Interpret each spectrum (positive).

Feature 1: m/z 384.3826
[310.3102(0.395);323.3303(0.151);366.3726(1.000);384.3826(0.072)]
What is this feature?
A weak lead: NAE 22:0, C24H49NO2, [M+H]+. tR 2471 s.
Peak formulas, by exact mass: m/z 384.3826 precursor | m/z 366.3726 C24H48NO+ loss of H2O | m/z 323.3303 C22H43O+ loss of C2H7NO | m/z 310.3102 C20H40NO+ loss of C4H10O

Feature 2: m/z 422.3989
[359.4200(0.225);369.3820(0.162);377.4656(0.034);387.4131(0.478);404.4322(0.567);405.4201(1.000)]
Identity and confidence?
Best ion formula, uncertain: C27H52NO2+. A better scan would help confirm this. Some main peaks are unassigned, so the spectrum may be mixed. tR 2478 s.

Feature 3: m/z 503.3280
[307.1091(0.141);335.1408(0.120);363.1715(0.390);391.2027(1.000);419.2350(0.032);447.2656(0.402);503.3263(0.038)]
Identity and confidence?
[M+H]+ of C30H47O4P; best candidate, uncertain: bis(2,4-ditert-butylphenyl) ethyl phosphate, CCOP(=O)(Oc1ccc(C(C)(C)C)cc1C(C)(C)C)Oc1ccc(C(C)(C)C)cc1C(C)(C)C. Likely class: Organic phosphoric acids and derivatives. tR 2484 s.
Peak formulas, by exact mass: m/z 503.3263 precursor | m/z 447.2656 C26H40O4P+ loss of C4H8 | m/z 391.2027 C22H32O4P+ | m/z 363.1715 C20H28O4P+ | m/z 335.1408 C18H24O4P+ | m/z 307.1091 C16H20O4P+
Candidates for C30H47O4P [M+H]+, with the chance of each: bis(2,4-ditert-butylphenyl) ethyl phosphate, CCOP(=O)(Oc1ccc(C(C)(C)C)cc1C(C)(C)C)Oc1ccc(C(C)(C)C)cc1C(C)(C)C, p=65% | something else, p=35%

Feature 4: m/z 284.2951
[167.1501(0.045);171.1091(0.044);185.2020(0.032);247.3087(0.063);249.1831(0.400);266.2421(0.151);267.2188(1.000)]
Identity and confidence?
Best ion formula, uncertain: C18H38NO+. A better scan would help confirm this. Some main peaks are unassigned, so the spectrum may be mixed. tR 2490 s.

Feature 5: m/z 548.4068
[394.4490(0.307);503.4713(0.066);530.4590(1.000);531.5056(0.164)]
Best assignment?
Best ion formula, uncertain: C29H59NO6P+. A better scan would help confirm this. Some main peaks are unassigned, so the spectrum may be mixed. tR 2492 s.

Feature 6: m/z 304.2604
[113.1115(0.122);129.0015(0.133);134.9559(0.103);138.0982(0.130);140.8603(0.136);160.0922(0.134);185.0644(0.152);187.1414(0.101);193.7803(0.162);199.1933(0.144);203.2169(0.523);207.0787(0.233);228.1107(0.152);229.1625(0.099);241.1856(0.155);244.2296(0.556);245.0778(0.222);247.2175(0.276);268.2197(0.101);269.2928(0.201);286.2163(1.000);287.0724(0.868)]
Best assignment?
The ion is C18H35NNaO+. Another ion of the same compound would help confirm this. tR 2493 s.

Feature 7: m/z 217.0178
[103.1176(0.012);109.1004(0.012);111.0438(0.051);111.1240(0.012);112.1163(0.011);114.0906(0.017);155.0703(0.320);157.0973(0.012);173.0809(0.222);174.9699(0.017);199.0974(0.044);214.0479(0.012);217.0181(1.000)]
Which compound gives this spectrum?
By mass alone: 111.0438 C6H7O2+. tR 2497 s.

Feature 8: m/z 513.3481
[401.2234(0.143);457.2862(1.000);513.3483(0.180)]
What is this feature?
Best ion formula, uncertain: C32H50O3P+. tR 2501 s.
Peak formulas, by exact mass: m/z 513.3483 precursor | m/z 457.2862 C28H42O3P+ loss of C4H8 | m/z 401.2234 C24H34O3P+
Candidates for C32H49O3P [M+H]+, with the chance of each: CC(C)COp1oc2c(C(C)(C)C)cc(C(C)(C)C)cc2c2cc(C(C)(C)C)cc(C(C)(C)C)c2o1, p=12% | CCCCOp1oc2c(C(C)(C)C)cc(C(C)(C)C)cc2c2cc(C(C)(C)C)cc(C(C)(C)C)c2o1 (in silico), p=8% | CC(C)COp1oc2c(CC(C)C)cc(CC(C)C)cc2c2cc(CC(C)C)cc(CC(C)C)c2o1, p=4% | something else, p=76%

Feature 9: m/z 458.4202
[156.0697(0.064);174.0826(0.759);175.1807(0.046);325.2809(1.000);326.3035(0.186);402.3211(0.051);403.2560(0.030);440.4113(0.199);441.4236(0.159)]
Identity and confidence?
The ion is C27H56NO4+. A better scan would help confirm this. tR 2505 s.

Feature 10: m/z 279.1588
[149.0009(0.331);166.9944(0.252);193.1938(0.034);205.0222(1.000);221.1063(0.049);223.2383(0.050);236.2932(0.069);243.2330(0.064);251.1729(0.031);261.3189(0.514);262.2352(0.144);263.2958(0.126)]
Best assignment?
The ion is C16H23O4+. A better scan would help confirm this. Some main peaks are unassigned, so the spectrum may be mixed. tR 2507 s.

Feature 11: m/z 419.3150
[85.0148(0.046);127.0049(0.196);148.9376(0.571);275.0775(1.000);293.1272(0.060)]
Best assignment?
Best ion formula, uncertain: C26H43O4+. A better scan would help confirm this. Some main peaks are unassigned, so the spectrum may be mixed. tR 2515 s.

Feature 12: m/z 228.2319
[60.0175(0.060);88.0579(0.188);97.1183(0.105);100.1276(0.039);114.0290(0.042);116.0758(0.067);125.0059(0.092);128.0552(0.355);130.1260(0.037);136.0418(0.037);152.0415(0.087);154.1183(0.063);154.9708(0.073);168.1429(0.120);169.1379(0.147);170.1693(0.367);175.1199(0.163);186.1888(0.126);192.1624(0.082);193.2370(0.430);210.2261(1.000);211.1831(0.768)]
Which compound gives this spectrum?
Best ion formula, uncertain: C14H30NO+. A better scan would help confirm this. tR 2519 s.

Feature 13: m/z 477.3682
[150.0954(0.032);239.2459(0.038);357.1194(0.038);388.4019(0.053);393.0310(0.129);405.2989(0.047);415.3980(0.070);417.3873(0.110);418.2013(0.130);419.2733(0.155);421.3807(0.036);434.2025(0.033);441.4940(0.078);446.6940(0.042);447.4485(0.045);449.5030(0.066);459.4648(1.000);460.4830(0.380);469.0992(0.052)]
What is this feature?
Best ion formula, uncertain: C28H49N2O4+. A better scan would help confirm this. tR 2526 s.

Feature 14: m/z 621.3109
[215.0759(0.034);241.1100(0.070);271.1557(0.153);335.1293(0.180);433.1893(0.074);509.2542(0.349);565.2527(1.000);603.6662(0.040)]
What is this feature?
The ion is C33H51O7P2+. A better scan would help confirm this. tR 2528 s.

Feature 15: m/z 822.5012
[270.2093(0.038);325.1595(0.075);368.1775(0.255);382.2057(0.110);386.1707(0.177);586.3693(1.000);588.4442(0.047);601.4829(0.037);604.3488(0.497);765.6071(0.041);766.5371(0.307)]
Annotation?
C48H69N3NaO7+; most likely C48H69N3O7 as [M+Na]+. No structure assigned. A better scan would help confirm this. tR 2532 s.
Peak formulas, by exact mass: m/z 604.3488 C37H47N3NaO3+ | m/z 586.3693 C32H53NNaO7+ | m/z 386.1707 C20H24N3O5+ | m/z 368.1775 C26H24O2+• | m/z 325.1595 C24H21O+
Candidates for C48H69N3O7 [M+Na]+, with the chance of each: CC(C)(C)c1cc(Cn2c(=O)n(Cc3cc(C(C)(C)C)c(O)c(C(C)(C)C)c3)c(=O)n(Cc3cc(C(C)(C)C)c(O)c(C(C)(C)CO)c3)c2=O)cc(C(C)(C)C)c1O (in silico), p=5% | CC(C)(C)c1cc(Cn2c(=O)n(Cc3cc(C(C)(C)C)c(O)c(C(C)(C)C)c3)c(=O)n(C(O)c3cc(C(C)(C)C)c(O)c(C(C)(C)C)c3)c2=O)cc(C(C)(C)C)c1O (in silico), p=3% | CC(C)(C)c1cc(Cn2c(=O)n(Cc3cc(C(C)(C)C)c(O)c(C(C)(C)C)c3)c(=O)n(Cc3cc(C(C)(C)C)c(O)c(C(C)(C)C)c3O)c2=O)cc(C(C)(C)C)c1O (in silico), p=3% | something else, p=89%

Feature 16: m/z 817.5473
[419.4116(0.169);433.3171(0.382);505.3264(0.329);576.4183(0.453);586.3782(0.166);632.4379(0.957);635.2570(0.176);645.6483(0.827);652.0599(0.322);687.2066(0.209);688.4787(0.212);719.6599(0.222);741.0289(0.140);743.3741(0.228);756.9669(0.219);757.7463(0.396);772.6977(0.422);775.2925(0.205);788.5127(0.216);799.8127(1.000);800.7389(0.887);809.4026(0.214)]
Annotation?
Best ion formula, uncertain: C48H73N4O7+. Another ion of the same compound would help confirm this. Some main peaks are unassigned, so the spectrum may be mixed. tR 2536 s.

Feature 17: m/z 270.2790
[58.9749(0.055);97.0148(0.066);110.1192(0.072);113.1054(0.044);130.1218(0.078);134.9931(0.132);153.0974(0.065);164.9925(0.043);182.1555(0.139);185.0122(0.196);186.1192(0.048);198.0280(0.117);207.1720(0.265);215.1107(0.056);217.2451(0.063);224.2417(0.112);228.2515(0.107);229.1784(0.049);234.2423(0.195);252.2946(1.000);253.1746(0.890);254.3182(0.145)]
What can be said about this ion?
Best ion formula, uncertain: C17H36NO+. A better scan would help confirm this. tR 2541 s.

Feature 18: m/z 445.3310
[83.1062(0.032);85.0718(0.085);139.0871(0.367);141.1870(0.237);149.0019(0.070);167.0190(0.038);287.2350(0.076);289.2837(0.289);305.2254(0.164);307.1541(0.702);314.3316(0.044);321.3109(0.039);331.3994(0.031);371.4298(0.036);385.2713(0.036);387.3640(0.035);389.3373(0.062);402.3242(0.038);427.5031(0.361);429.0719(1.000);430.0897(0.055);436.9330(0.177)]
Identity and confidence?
Best ion formula, uncertain: C28H45O4+. A better scan would help confirm this. Some main peaks are unassigned, so the spectrum may be mixed. tR 2545 s.

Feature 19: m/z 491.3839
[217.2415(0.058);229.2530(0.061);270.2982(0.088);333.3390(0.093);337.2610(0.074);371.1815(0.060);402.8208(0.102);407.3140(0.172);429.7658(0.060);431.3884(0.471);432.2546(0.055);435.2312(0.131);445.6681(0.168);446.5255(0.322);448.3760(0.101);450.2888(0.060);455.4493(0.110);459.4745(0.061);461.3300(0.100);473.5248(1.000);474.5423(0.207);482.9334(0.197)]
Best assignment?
Best ion formula, uncertain: C29H51N2O4+. A better scan would help confirm this. Some main peaks are unassigned, so the spectrum may be mixed. tR 2556 s.

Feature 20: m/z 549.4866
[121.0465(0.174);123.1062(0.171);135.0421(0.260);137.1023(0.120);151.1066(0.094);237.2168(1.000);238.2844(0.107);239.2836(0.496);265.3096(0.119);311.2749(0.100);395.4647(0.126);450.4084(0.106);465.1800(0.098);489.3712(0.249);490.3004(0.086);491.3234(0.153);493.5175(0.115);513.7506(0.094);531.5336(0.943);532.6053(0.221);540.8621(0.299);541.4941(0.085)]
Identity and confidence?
The ion is C35H65O4+. A better scan would help confirm this. tR 2562 s.

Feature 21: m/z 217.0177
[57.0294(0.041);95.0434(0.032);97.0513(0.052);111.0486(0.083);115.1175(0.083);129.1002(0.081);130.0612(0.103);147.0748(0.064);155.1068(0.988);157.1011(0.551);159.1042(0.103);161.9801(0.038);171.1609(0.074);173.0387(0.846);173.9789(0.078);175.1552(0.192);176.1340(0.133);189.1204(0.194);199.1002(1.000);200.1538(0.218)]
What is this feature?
Unassigned. tR 2563 s.

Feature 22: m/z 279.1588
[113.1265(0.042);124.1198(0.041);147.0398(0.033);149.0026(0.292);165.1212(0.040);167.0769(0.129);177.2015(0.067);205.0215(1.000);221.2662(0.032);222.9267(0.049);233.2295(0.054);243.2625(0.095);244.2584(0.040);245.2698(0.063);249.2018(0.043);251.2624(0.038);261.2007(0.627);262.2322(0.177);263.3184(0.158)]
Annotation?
Best ion formula, uncertain: C16H23O4+. A better scan would help confirm this. Some main peaks are unassigned, so the spectrum may be mixed. tR 2569 s.

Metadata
Organism or sample type: Homo sapiens
Instrument: LTQ Orbitrap Velos
Sample: material: Calu-3 2B4 cells; time: 18 hours; method: lipidomics, positive mode; treatment: MERS-CoV delta35 mutant infection
Project: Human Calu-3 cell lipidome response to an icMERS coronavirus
